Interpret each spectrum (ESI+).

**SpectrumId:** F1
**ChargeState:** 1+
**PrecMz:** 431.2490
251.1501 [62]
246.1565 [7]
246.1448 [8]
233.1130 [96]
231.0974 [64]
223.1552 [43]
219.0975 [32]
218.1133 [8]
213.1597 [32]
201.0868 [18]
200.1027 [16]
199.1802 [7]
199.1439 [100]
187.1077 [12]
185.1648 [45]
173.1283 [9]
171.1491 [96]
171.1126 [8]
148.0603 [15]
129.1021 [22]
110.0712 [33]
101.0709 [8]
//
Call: By mass alone: 110.0712 C5H8N3+, 101.0709 C4H9N2O+. Tentative formulas, best first: C19H35N4O7+ 0.08. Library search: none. Retention 65 s.

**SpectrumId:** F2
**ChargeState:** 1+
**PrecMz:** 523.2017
324.1186 [2]
284.1609 [4]
280.1375 [10]
279.1339 [100] [C14H19N2O4+]
278.1579 [2]
277.1544 [6] [C15H21N2O3+]
249.1597 [8] [C14H21N2O2+]
246.1812 [9] [C11H24N3O3+]
245.1132 [6] [C10H17N2O5+]
245.0769 [3]
233.1284 [2]
227.0662 [2]
199.0711 [2]
182.0813 [3]
147.1129 [4]
136.0757 [6] [C8H10NO+]
129.1022 [13] [C6H13N2O+]
120.0808 [4] [C8H10N+]
//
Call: Tentative composition C23H31N4O10+. This ion alone may not settle the call. Estimated probability 0.63. Retention 65 s.

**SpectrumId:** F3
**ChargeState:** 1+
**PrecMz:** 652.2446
409.1801 [10]
408.1765 [83] [C19H26N3O7+]
390.1667 [8] [C19H24N3O6+]
363.1188 [7] [C17H19N2O7+]
342.1294 [6]
325.1222 [4]
324.1188 [34] [C14H18N3O6+]
311.1235 [54] [C14H19N2O6+]
279.1340 [4]
262.1268 [6]
261.1233 [90] [C14H17N2O3+]
245.0770 [11] [C9H13N2O6+]
234.1320 [6]
233.1284 [100] [C13H17N2O2+]
227.0660 [5] [C9H11N2O5+]
209.0553 [4] [C9H9N2O4+]
199.0713 [5] [C8H11N2O4+]
152.0565 [7] [C5H6N5O+]
148.0601 [4]
136.0756 [19] [C8H10NO+]
129.1022 [5] [C6H13N2O+]
116.0705 [8] [C5H10NO2+]
//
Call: Tentative composition C28H38N5O13+. Estimated probability 0.56. Retention 65 s.

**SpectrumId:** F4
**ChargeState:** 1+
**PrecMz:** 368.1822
332.2079 [2]
332.1122 [2]
251.1500 [2]
237.1345 [22] [C10H21O6+]
229.0971 [3]
209.1395 [26] [C9H21O5+]
188.0704 [5] [C11H10NO2+]
187.1438 [2]
187.1076 [22] [C8H15N2O3+]
182.0811 [16] [C9H12NO3+]
166.0862 [2]
165.0545 [6] [C9H9O3+]
164.1181 [2]
160.1161 [3]
159.1128 [100] [C7H15N2O2+]
138.0661 [2]
136.0756 [9] [C8H10NO+]
129.1021 [3]
120.0807 [5] [C8H10N+]
114.0913 [3]
110.0712 [16] [C5H8N3+]
//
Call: Tentatively Ser-Val-Tyr, CC(C)C(NC(=O)C(N)CO)C(=O)NC(Cc1ccc(O)cc1)C(=O)O or a related isomer (C17H25N3O6, [M+H]+). Estimated probability 0.52. Retention 67 s.
Chance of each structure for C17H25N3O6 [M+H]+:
  Ser-Val-Tyr, CC(C)C(NC(=O)C(N)CO)C(=O)NC(Cc1ccc(O)cc1)C(=O)O, p=0.32
  Val-Ser-Tyr, CC(C)C(N)C(=O)NC(CO)C(=O)NC(Cc1ccc(O)cc1)C(=O)O, p=0.09
  something else, p=0.59

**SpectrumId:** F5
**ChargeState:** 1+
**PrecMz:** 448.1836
414.1292 [20]
315.1452 [11]
302.1134 [10] [C15H16N3O4+]
298.1187 [21] [C16H16N3O3+]
284.1030 [24] [C15H14N3O3+]
274.1185 [55] [C14H16N3O3+]
265.1216 [12]
263.1389 [44] [C14H19N2O3+]
244.0927 [14] [C9H14N3O5+]
204.1131 [21] [C11H14N3O+]
201.1233 [19] [C9H17N2O3+]
187.1440 [13] [C9H19N2O2+]
187.1076 [50] [C8H15N2O3+]
187.0864 [18] [C11H11N2O+]
170.0599 [57] [C11H8NO+]
166.0532 [12] [C11H6N2+•]
159.0916 [48] [C10H11N2+]
147.0763 [100] [C5H11N2O3+]
143.0451 [10] [C5H7N2O3+]
132.0807 [16] [C9H10N+]
130.0498 [54] [C5H8NO3+]
129.1022 [25] [C6H13N2O+]
//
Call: Tentative composition C20H26N5O7+. Estimated probability 0.57. Retention 69 s.
Chance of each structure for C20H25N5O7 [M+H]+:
  NC(=O)CCC(NC(=O)C(CC(=O)O)NC(=O)C(N)Cc1c[nH]c2ccccc12)C(=O)O, p=0.20
  NC(=O)CCC(NC(=O)C(Cc1c[nH]c2ccccc12)NC(=O)C(N)CC(=O)O)C(=O)O, p=0.08
  something else, p=0.72

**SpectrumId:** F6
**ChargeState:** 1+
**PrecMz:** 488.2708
357.2126 [9] [C16H29N4O5+]
298.2124 [7] [C15H28N3O3+]
290.1344 [49] [C11H20N3O6+]
261.1446 [9] [C11H21N2O5+]
260.1599 [14] [C11H22N3O4+]
259.0923 [8] [C10H15N2O6+]
256.1651 [9] [C12H22N3O3+]
245.1133 [7] [C10H17N2O5+]
244.1654 [7] [C11H22N3O3+]
240.1342 [14] [C11H18N3O3+]
229.1185 [7] [C10H17N2O4+]
228.1341 [16] [C10H18N3O3+]
199.1440 [100] [C10H19N2O2+]
191.0661 [19] [C6H11N2O5+]
185.1646 [8] [C10H21N2O+]
171.1491 [45] [C9H19N2O+]
157.0972 [45] [C7H13N2O2+]
147.1129 [6] [C6H15N2O2+]
147.0764 [14] [C5H11N2O3+]
134.0448 [10] [C4H8NO4+]
133.0608 [6] [C4H9N2O3+]
129.1022 [37] [C6H13N2O+]
//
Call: Tentative composition C21H38N5O8+. This spectrum alone may not be enough to confirm it. Estimated probability 0.69. Retention 70 s.

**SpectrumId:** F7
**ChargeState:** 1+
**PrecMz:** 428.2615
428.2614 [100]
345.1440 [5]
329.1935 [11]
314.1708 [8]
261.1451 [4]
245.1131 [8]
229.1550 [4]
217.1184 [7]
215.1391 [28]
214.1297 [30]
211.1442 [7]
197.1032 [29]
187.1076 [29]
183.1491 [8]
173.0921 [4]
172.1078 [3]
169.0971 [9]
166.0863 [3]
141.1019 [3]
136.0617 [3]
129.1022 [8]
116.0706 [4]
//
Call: By mass alone: 173.0921 C7H13N2O3+, 172.1078 C7H14N3O2+, 116.0706 C5H10NO2+. No formula scored well. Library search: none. Retention 72 s.

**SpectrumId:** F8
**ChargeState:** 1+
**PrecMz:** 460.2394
329.1450 [19] [C13H21N4O6+]
260.1603 [28] [C11H22N3O4+]
245.1129 [31] [C10H17N2O5+]
243.1338 [100] [C11H19N2O4+]
242.1497 [60] [C11H20N3O3+]
235.0922 [25] [C8H15N2O6+]
231.0975 [22] [C9H15N2O5+]
227.1752 [19] [C12H23N2O2+]
215.1389 [29] [C10H19N2O3+]
201.1232 [28] [C9H17N2O3+]
201.0868 [50] [C8H13N2O4+]
200.1027 [55] [C8H14N3O3+]
199.1803 [43] [C11H23N2O+]
199.1441 [16] [C10H19N2O2+]
197.1281 [28] [C10H17N2O2+]
183.0762 [35] [C8H11N2O3+]
173.1283 [18] [C8H17N2O2+]
173.0919 [39] [C7H13N2O3+]
147.0762 [25] [C5H11N2O3+]
132.1019 [16] [C6H14NO2+]
129.1022 [69] [C6H13N2O+]
101.0709 [38] [C4H9N2O+]
//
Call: Tentative composition C19H34N5O8+. Estimated probability 0.57. Retention 72 s.

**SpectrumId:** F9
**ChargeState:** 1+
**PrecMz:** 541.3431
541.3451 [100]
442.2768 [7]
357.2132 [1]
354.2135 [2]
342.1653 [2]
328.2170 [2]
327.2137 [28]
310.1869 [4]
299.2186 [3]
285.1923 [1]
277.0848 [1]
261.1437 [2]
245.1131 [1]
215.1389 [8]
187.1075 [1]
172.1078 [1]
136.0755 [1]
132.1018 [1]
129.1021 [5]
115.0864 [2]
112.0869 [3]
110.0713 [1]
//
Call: By mass alone: 115.0864 C5H11N2O+, 112.0869 C5H10N3+. No formula scored well. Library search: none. Retention 74 s.

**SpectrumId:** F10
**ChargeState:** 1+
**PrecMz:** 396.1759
297.1079 [9] [C13H17N2O6+ (C5H9NO lost)]
277.1539 [4] [C15H21N2O3+]
277.1181 [14] [C14H17N2O4+]
250.1631 [4]
250.1272 [4]
249.1596 [50] [C14H21N2O2+]
249.1233 [36] [C13H17N2O3+]
231.0975 [8] [C9H15N2O5+]
215.1026 [20] [C9H15N2O4+]
213.0868 [6] [C9H13N2O4+]
188.1112 [5]
187.1076 [100] [C8H15N2O3+]
186.0912 [7] [C12H12NO+]
183.1490 [4]
182.0811 [28] [C9H12NO3+]
169.0971 [12] [C8H13N2O2+]
166.0863 [7] [C9H12NO2+]
165.0545 [14] [C9H9O3+]
136.0757 [44] [C8H10NO+]
129.1021 [4] [C6H13N2O+]
127.0865 [4]
120.0807 [48] [C8H10N+]
//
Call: Tentatively Val-Asp-Tyr, CC(C)C(N)C(=O)NC(CC(=O)O)C(=O)NC(Cc1ccc(O)cc1)C(=O)O or a related isomer (C18H25N3O7, [M+H]+). Estimated probability 0.52. Retention 76 s.
Chance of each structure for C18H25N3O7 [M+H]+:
  Val-Asp-Tyr, CC(C)C(N)C(=O)NC(CC(=O)O)C(=O)NC(Cc1ccc(O)cc1)C(=O)O, p=0.18
  something else, p=0.82

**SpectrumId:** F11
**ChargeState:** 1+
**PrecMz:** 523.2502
462.1985 [4] [C21H28N5O7+ (C2H7NO lost)]
391.1974 [7] [C19H27N4O5+]
364.2060 [4]
363.2025 [38]
345.1919 [5]
320.1604 [5] [C16H22N3O4+]
293.1324 [8]
292.1289 [100] [C14H18N3O4+]
289.1513 [6] [C11H21N4O5+]
279.1338 [16]
249.1598 [3]
246.1811 [4] [C11H24N3O3+]
236.1109 [4]
235.1076 [53] [C12H15N2O3+]
232.1290 [9] [C9H18N3O4+]
221.0920 [3]
215.1026 [3]
207.1127 [44] [C11H15N2O2+]
157.0971 [8] [C7H13N2O2+]
136.0755 [19] [C8H10NO+]
133.0607 [59] [C4H9N2O3+]
129.1021 [41] [C6H13N2O+]
//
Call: Tentative composition C23H35N6O8+. Estimated probability 0.57. Retention 76 s.

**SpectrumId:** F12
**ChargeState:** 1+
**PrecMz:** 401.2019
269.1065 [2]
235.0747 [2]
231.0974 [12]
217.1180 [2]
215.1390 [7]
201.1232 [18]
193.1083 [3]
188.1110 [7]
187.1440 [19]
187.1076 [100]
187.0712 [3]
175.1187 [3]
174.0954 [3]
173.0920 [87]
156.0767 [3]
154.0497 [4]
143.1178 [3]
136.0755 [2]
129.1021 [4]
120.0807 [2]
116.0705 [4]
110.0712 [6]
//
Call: By mass alone: 173.0920 C7H13N2O3+, 110.0712 C5H8N3+. No formula scored well. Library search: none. Retention 79 s.

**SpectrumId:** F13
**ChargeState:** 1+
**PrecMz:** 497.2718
497.2725 [7] [C22H37N6O7+ (precursor)]
479.2607 [8] [C22H35N6O6+ (H2O lost)]
368.2298 [6] [C17H30N5O4+]
367.1801 [5]
366.1771 [58] [C16H24N5O5+]
348.1664 [23] [C16H22N5O4+]
328.1501 [15] [C14H22N3O6+]
320.1716 [6]
268.1122 [8]
267.1084 [100] [C11H15N4O4+]
250.1019 [7]
250.0826 [6] [C11H12N3O4+]
249.0981 [92]
239.1135 [5]
237.1344 [8]
221.1031 [20]
219.1129 [7] [C12H15N2O2+]
203.1024 [38] [C8H15N2O4+]
156.0768 [7] [C6H10N3O2+]
136.0756 [10] [C8H10NO+]
120.0807 [8] [C8H10N+]
110.0712 [13] [C5H8N3+]
//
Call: Likely formula C22H36N6O7 ([M+H]+, ion C22H37N6O7+). Estimated probability 0.79. Retention 80 s.
Chance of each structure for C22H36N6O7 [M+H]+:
  CC(C)CC(NC(=O)C(NC(=O)C(Cc1cnc[nH]1)NC(=O)C(N)CCC(=O)O)C(C)C)C(=O)O (in silico), p=0.04
  CCC(C)C(NC(=O)C(N)C(C)C)C(=O)NC(Cc1cnc[nH]1)C(=O)NC(CCC(=O)O)C(=O)O, p=0.03
  CC(C)CC(NC(=O)C(NC(=O)C(Cc1cnc[nH]1)NC(=O)CCC(N)C(=O)O)C(C)C)C(=O)O (in silico), p=0.03
  something else, p=0.90

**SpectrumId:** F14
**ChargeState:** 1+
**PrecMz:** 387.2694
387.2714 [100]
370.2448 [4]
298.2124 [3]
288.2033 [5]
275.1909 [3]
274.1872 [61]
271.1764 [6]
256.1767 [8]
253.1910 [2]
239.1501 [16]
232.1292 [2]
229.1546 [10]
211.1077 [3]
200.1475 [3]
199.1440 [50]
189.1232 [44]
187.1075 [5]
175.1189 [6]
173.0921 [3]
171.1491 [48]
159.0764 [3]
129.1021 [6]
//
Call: No formula scored well. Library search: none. Retention 84 s.

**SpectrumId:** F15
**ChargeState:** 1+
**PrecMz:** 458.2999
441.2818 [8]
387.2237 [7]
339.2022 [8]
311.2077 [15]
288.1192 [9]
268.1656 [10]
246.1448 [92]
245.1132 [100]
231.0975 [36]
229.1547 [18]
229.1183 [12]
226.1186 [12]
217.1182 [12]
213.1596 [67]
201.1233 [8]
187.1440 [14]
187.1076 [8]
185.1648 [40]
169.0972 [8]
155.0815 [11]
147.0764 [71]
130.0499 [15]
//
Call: By mass alone: 147.0764 C5H11N2O3+, 130.0499 C5H8NO3+. No formula scored well. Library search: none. Retention 85 s.

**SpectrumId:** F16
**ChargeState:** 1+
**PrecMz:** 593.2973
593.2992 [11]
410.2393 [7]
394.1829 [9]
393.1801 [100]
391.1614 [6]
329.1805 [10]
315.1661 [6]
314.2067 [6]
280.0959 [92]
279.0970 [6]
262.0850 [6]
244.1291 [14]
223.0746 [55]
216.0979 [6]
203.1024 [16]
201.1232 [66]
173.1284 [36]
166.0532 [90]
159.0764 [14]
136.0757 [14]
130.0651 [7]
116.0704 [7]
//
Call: By mass alone: 159.0764 C6H11N2O3+, 130.0651 C9H8N+, 116.0704 C5H10NO2+. Tentative formulas, best first: C32H41N4O7+ 0.15. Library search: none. Retention 86 s.

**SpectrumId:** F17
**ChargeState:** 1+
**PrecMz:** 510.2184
427.2003 [14]
363.1659 [11]
360.1220 [15]
335.1712 [57]
318.1449 [10] [C16H20N3O4+]
317.1606 [41]
295.1287 [42] [C14H19N2O5+]
277.0853 [10] [C18H13O3+]
261.1233 [14] [C14H17N2O3+]
259.0746 [27] [C18H11O2+]
256.1079 [29] [C14H14N3O2+]
233.1495 [18] [C10H21N2O4+]
216.0978 [10] [C8H14N3O4+]
215.1391 [12] [C10H19N2O3+]
205.0971 [37] [C11H13N2O2+]
198.0872 [53] [C8H12N3O3+]
196.0602 [15] [C9H10NO4+]
177.1022 [74] [C10H13N2O+]
159.0764 [24] [C6H11N2O3+]
148.0603 [100] [C5H10NO4+]
120.0807 [94] [C8H10N+]
102.0549 [12] [C4H8NO2+]
//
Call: Tentative composition C22H32N5O9+. Estimated probability 0.54. Retention 87 s.

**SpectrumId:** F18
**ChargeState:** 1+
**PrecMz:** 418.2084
286.1549 [13] [C16H20N3O2+]
269.1284 [10] [C16H17N2O2+]
259.1636 [8]
258.1601 [100] [C15H20N3O+]
247.1288 [21] [C10H19N2O5+]
247.1111 [24]
241.1335 [45] [C15H17N2O+]
232.1293 [10] [C9H18N3O4+]
217.1185 [5] [C9H17N2O4+]
213.1597 [5] [C11H21N2O2+]
213.1386 [11] [C14H17N2+]
199.1805 [10] [C11H23N2O+]
187.0866 [7] [C11H11N2O+]
186.1276 [12] [C13H16N+]
185.1648 [7] [C10H21N2O+]
171.1128 [19] [C8H15N2O2+]
170.0600 [11] [C11H8NO+]
159.0917 [17] [C10H11N2+]
143.1179 [20] [C7H15N2O+]
133.0607 [10] [C4H9N2O3+]
130.0651 [14] [C9H8N+]
129.1022 [6] [C6H13N2O+]
//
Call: Tentatively CC(C)C(NC(=O)C(N)Cc1c[nH]c2ccccc12)C(=O)NC(CC(N)=O)C(=O)O or a related isomer (C20H27N5O5, [M+H]+). Likely class: Polypeptides. Estimated probability 0.64. Retention 87 s.
Chance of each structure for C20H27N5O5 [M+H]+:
  CC(C)C(NC(=O)C(N)Cc1c[nH]c2ccccc12)C(=O)NC(CC(N)=O)C(=O)O, p=0.64
  something else, p=0.36

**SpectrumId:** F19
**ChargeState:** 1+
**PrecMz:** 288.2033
288.2029 [100] [C12H26N5O3+ (precursor)]
272.1704 [8] [C11H22N5O3+ (CH4 lost)]
271.1765 [19] [C12H23N4O3+ (NH3 lost)]
263.1390 [13]
255.1451 [4]
232.1403 [5] [C8H18N5O3+ (C4H8 lost)]
229.1545 [7] [C11H21N2O3+ (CH5N3 lost)]
201.1234 [9] [C9H17N2O3+ (C3H9N3 lost)]
199.1072 [4] [C9H15N2O3+ (C3H11N3 lost)]
185.1649 [6] [C10H21N2O+]
175.1189 [39] [C6H15N4O2+]
170.0600 [5]
159.0916 [3] [C10H11N2+]
159.0763 [4] [C6H11N2O3+]
158.0924 [5] [C6H12N3O2+]
157.1085 [6] [C6H13N4O+]
131.0815 [14] [C5H11N2O2+]
130.0652 [7] [C9H8N+]
129.1022 [20] [C6H13N2O+]
120.0808 [19] [C8H10N+]
115.0865 [5] [C5H11N2O+]
112.0869 [5] [C5H10N3+]
//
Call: Tentative composition C12H26N5O3+. May be an in-source fragment. Estimated probability 0.57. Retention 88 s.

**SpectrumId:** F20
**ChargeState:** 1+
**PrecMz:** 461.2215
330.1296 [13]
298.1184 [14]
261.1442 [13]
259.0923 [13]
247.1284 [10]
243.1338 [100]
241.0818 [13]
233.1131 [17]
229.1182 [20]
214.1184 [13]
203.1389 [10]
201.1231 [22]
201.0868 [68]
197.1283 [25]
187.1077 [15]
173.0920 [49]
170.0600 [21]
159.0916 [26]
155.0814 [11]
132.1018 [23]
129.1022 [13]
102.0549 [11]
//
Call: By mass alone: 173.0920 C7H13N2O3+, 159.0916 C10H11N2+, 102.0549 C4H8NO2+. No formula scored well. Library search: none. Retention 90 s.

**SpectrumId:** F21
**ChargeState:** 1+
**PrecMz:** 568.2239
421.1726 [10]
393.1765 [9]
384.1874 [6]
334.1223 [7]
323.1956 [6] [C17H27N2O4+]
316.1138 [12] [C12H18N3O7+]
292.1290 [36] [C14H18N3O4+]
259.0924 [28] [C10H15N2O6+]
241.0819 [8] [C10H13N2O5+]
235.1078 [38] [C12H15N2O3+]
227.1134 [7]
207.1128 [100] [C11H15N2O2+]
199.0711 [6] [C8H11N2O4+]
187.0713 [62] [C7H11N2O4+]
159.0764 [24] [C6H11N2O3+]
148.0604 [74] [C5H10NO4+]
141.0659 [8] [C6H9N2O2+]
136.0757 [8] [C8H10NO+]
130.0499 [8] [C5H8NO3+]
129.1022 [24] [C6H13N2O+]
120.0807 [18] [C8H10N+]
110.0713 [17] [C5H8N3+]
//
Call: Tentative composition C24H34N5O11+. Estimated probability 0.57. Retention 90 s.
Chance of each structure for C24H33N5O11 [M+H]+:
  CC(N)C(=O)NC(Cc1ccc(O)cc1)C(=O)NCC(=O)NC(CCC(=O)O)C(=O)NC(CCC(=O)O)C(=O)O (in silico), p=0.05
  CC(NC(=O)C(N)Cc1ccc(O)cc1)C(=O)NCC(=O)NC(CCC(=O)O)C(=O)NC(CCC(=O)O)C(=O)O (in silico), p=0.05
  something else, p=0.90

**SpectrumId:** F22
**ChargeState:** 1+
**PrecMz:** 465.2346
465.2323 [9] [C22H33N4O7+ (precursor)]
366.1654 [4]
328.1497 [2]
310.1401 [2]
280.1375 [10]
279.1340 [100] [C14H19N2O4+]
277.0854 [4]
259.0747 [2]
249.0897 [3]
228.1705 [5] [C11H22N3O2+]
215.1391 [3]
187.1076 [7] [C8H15N2O3+]
185.0920 [4] [C8H13N2O3+]
182.0810 [3]
177.1020 [3]
166.0532 [11] [C11H6N2+•]
159.1127 [8] [C7H15N2O2+]
159.0917 [2]
136.0757 [3]
136.0617 [8]
129.1022 [18] [C6H13N2O+]
120.0808 [5] [C8H10N+]
//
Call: Tentative composition C22H33N4O7+. Estimated probability 0.86. Retention 90 s.

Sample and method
Sample origin: Streptomyces sp.
Mass spectrometer: Q Exactive
Method: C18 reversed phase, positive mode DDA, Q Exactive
Time: 14 days
Material: culture extract
Extract: methanol
Medium: ISP-2 agar
Dataset: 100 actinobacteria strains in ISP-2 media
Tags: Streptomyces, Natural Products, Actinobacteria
